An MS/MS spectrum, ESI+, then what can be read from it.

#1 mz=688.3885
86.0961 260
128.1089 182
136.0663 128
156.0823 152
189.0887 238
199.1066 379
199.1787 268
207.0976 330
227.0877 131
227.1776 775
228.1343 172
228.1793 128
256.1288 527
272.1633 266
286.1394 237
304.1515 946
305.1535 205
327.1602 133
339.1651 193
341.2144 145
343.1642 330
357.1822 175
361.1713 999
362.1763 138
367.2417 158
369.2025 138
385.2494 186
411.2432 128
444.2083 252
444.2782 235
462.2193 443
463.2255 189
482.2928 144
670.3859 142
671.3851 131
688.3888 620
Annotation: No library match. No formula scored well. Low-mass fragments fit 86.0961 C5H12N+. Possible markers: 86.0961 (leucine or isoleucine immonium). Retention 3.1 min.

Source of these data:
Organism: Pseudomonas aeruginosa
Acquired on: maXis
Sample metadata: treatment: bicarbonate; strain: PACF08
Study: Bicarbonate and Pseudomonas 3D
Accession: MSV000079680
